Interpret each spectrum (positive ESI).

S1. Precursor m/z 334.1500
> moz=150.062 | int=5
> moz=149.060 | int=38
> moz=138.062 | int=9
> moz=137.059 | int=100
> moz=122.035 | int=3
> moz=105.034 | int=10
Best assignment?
[M+NH4]+ of C14H20O8; probably 2-Hydroxy-4-(2-hydroxyethyl)phenyl-beta-D-glucopyranoside, OCCc1ccc(OC2OC(CO)C(O)C(O)C2O)c(O)c1 or a near isomer. Likely class: Organooxygen compounds. (p = 0.76). RT = 31 s.
Assigned peaks: 105.034 = C7H5O+ | 137.059 = C8H9O2+ | 149.060 = C9H9O2+

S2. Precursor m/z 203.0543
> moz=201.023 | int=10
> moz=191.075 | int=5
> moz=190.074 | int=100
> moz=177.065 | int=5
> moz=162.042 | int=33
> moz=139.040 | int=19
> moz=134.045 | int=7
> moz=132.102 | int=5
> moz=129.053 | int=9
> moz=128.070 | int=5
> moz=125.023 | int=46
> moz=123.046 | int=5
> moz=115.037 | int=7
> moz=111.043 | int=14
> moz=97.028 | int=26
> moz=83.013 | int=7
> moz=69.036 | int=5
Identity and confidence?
Tentative composition C8H11O6+. This ion alone may not settle the call. Some main peaks are unassigned, so the spectrum may be mixed. RT = 35 s

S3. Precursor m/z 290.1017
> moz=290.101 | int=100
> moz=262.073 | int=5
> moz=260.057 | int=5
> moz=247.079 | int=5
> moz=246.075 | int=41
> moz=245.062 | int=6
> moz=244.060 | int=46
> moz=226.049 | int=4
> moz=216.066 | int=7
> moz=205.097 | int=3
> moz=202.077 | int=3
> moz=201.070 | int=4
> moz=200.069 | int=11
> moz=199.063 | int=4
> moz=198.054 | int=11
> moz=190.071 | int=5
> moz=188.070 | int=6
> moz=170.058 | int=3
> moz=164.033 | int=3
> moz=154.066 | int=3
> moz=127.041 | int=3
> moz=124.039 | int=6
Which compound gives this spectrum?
C15H16NO5+; most likely C15H15NO5 as [M+H]+. No structure assigned. (p = 0.77). RT = 36 s.
Assigned peaks: 124.039 = C6H6NO2+ | 188.070 = C11H10NO2+ | 190.071 = C7H12NO5+ | 198.054 = C12H8NO2+ | 200.069 = C12H10NO2+ | 226.049 = C13H8NO3+ | 244.060 = C13H10NO4+ | 246.075 = C13H12NO4+ | 290.101 = C15H16NO5+ (precursor)

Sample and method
Source given for the study: food metagenome
Acquired on: maXis
Material: food
Method: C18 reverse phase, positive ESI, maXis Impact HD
Extract: ethanol-water
Data set: GFOP - Food - Plate1-26;28
Tags: Food, Global FoodOmics, GFOP, Beverage
